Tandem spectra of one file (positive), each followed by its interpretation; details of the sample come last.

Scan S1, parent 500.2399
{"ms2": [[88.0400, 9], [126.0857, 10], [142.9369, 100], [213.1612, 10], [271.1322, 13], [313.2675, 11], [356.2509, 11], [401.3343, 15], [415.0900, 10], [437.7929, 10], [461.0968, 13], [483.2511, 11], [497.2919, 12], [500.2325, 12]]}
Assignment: By mass alone: 88.0400 C3H6NO2+. tR 277 s.

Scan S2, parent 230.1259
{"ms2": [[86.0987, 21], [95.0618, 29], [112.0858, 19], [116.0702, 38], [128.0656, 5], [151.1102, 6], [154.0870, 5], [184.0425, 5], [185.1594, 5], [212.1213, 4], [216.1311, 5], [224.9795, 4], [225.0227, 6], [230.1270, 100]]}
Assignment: By mass alone: 154.0870 C8H12NO2+. tR 64 s.

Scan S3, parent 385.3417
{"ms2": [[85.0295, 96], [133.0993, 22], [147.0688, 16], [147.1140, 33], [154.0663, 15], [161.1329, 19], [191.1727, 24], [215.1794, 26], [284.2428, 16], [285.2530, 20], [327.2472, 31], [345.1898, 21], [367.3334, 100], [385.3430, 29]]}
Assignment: Ranked ion formulas (unconfirmed): C22H45N2O3+ 0.92. Top candidate: [M+H]+ of C22H44N2O3. Assuming C22H45N2O3+: peaks explained: 367.3334 C22H43N2O2+, 285.2530 C16H33N2O2+, 161.1329 C12H17+, 147.1140 C6H15N2O2+, 85.0295 C4H5O2+. tR 349 s.

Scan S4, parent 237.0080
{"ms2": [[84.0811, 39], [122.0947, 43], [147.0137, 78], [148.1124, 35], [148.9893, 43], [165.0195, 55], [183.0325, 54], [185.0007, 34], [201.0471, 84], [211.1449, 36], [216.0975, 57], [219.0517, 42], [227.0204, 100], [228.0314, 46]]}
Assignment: Unassigned. tR 87 s.

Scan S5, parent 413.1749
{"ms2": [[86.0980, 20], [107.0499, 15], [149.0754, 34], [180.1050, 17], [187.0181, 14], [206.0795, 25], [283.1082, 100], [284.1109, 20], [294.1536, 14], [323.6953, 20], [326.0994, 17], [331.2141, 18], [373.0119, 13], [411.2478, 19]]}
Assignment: Ranked ion formulas (unconfirmed): C19H29N2O6S+ 0.18. By mass alone: 107.0499 C7H7O+. tR 178 s.

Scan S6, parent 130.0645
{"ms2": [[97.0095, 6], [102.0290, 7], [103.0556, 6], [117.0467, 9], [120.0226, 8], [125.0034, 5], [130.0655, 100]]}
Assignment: Ion formula probably C9H8N+. tR 173 s.

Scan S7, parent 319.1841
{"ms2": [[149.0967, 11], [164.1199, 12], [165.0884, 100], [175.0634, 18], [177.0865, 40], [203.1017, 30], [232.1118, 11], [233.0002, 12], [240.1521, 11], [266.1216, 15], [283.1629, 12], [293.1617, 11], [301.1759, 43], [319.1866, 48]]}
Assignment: Ranked ion formulas (unconfirmed): C14H27N2O6+ 0.34. Mass differences fit 2 H2O to 283.1629. tR 270 s.

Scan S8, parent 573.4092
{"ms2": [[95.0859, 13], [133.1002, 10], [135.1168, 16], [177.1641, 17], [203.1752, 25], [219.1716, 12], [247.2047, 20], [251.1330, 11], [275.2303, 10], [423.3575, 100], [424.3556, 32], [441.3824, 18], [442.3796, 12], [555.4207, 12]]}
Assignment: By mass alone: 135.1168 C10H15+, 95.0859 C7H11+. tR 308 s.

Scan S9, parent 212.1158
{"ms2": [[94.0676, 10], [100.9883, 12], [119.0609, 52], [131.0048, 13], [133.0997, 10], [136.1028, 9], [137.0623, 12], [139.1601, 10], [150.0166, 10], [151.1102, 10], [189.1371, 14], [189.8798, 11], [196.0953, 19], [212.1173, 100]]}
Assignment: No annotation. tR 137 s.

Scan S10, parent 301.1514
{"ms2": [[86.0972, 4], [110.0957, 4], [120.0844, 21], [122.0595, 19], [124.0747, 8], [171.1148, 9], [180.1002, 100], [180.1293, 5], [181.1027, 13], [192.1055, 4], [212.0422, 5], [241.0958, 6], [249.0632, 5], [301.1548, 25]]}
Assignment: C15H22N2NaO3+; most likely C15H22N2O3 as [M+Na]+. No structure assigned. This ion alone may not settle the call. tR 154 s.
Peak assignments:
86.0972 C5H12N+
110.0957 C7H12N+ (loss of C8H10NNaO3)
122.0595 C7H8NO+ (loss of C8H14NNaO2)
124.0747 C7H10NO+ (loss of C8H12NNaO2)
180.1002 C8H15NNaO2+ (loss of C7H7NO)
241.0958 C12H14N2NaO2+ (loss of C3H8O)
301.1548 precursor

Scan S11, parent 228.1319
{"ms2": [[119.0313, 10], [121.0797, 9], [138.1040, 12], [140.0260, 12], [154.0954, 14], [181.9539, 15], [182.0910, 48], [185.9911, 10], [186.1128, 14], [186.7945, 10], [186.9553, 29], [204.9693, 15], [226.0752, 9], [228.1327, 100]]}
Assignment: Mass differences fit C2H6O to 182.0910. tR 46 s.

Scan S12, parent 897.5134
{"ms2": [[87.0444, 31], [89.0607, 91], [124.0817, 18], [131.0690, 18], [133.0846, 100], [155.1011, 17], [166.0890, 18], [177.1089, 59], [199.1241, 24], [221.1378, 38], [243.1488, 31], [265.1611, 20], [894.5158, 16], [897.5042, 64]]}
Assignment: By mass alone: 89.0607 C4H9O2+, 87.0444 C4H7O2+. Possible markers: 89.0607 (polyethylene glycol unit). tR 258 s.

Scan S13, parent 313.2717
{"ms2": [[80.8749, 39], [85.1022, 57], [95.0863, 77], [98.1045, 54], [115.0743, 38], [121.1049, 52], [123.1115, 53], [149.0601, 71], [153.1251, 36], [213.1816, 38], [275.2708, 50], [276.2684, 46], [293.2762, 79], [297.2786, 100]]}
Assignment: By mass alone: 95.0863 C7H11+, 85.1022 C6H13+. tR 417 s.

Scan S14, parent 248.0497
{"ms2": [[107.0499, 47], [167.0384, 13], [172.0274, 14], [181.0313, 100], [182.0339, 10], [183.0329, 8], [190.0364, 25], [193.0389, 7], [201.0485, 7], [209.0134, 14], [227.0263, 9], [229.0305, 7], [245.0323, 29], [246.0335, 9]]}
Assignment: Ranked ion formulas (unconfirmed): C11H10N3O2S+ 0.25. By mass alone: 107.0499 C7H7O+. tR 84 s.

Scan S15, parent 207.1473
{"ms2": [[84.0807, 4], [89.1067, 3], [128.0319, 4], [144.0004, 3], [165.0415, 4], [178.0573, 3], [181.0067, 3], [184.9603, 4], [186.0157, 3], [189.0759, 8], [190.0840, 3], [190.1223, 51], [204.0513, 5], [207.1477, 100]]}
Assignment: By mass alone: 89.1067 C4H13N2+, 84.0807 C5H10N+. tR 63 s.

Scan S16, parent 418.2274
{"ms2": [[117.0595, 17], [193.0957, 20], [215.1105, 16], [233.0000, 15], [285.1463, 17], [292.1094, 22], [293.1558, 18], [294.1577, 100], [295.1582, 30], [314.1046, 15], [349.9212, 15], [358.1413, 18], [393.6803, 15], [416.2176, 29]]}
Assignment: Unassigned. tR 174 s.

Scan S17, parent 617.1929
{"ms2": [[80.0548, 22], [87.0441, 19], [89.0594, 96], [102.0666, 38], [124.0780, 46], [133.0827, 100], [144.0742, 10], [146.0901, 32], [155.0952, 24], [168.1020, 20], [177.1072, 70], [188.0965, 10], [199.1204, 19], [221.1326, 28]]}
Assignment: By mass alone: 89.0594 C4H9O2+, 87.0441 C4H7O2+. Possible markers: 89.0594 (polyethylene glycol unit). tR 260 s.

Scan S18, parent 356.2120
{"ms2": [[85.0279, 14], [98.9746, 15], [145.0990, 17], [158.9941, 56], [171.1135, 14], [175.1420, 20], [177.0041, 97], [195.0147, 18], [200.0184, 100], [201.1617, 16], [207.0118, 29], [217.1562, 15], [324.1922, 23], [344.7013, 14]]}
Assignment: Unassigned. tR 322 s.

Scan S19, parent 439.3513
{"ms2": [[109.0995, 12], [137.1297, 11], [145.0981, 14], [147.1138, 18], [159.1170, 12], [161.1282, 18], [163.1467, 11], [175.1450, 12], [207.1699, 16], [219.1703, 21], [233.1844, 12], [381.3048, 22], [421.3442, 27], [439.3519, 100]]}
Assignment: By mass alone: 159.1170 C12H15+. tR 275 s.

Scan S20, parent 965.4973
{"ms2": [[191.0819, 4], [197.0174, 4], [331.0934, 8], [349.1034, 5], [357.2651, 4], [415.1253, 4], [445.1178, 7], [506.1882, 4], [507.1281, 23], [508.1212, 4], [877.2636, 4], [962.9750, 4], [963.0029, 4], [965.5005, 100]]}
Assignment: Not annotated. tR 277 s.

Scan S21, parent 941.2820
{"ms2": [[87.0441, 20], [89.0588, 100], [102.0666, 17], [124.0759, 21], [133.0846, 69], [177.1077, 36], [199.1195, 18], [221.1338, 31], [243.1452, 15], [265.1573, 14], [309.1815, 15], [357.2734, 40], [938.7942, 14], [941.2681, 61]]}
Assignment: By mass alone: 89.0588 C4H9O2+, 87.0441 C4H7O2+. Possible markers: 89.0588 (polyethylene glycol unit). tR 260 s.

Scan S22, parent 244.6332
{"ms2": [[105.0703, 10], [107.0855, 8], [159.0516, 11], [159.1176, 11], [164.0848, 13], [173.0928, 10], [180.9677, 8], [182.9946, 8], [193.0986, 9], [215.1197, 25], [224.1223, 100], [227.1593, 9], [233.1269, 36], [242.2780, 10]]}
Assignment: Unknown. tR 294 s.

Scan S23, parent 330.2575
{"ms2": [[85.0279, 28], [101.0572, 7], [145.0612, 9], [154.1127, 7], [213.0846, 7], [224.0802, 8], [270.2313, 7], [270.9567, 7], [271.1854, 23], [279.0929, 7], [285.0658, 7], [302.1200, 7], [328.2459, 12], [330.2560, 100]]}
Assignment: Mass differences fit C3H9N to 271.1854. tR 269 s.

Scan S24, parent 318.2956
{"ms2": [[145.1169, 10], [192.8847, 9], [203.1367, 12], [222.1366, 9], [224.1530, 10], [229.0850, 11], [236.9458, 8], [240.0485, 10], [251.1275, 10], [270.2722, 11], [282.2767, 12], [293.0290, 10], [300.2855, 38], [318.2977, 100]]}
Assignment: Mass differences fit H2O to 300.2855. tR 316 s.

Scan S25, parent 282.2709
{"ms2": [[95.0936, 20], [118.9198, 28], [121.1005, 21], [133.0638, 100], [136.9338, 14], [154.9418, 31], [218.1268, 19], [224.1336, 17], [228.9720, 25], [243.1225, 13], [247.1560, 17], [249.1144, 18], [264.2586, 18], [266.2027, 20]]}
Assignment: No annotation. tR 332 s.

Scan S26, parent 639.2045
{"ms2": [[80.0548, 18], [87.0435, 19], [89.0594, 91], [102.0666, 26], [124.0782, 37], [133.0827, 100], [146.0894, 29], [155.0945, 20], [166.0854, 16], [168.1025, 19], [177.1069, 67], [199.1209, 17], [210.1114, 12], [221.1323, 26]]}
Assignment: By mass alone: 89.0594 C4H9O2+, 87.0435 C4H7O2+. Possible markers: 89.0594 (polyethylene glycol unit). tR 260 s.

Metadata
Organism or sample type: Homo sapiens
MS platform: impact
Sample: clinical group: healthy; extract: ethanol-water (9:1); method: C18 reverse phase, ESI positive, Maxis Impact HD; time: day 6; material: feces
Study: Malawi Legume Study
Tags: Stool, metabolomics
Accession: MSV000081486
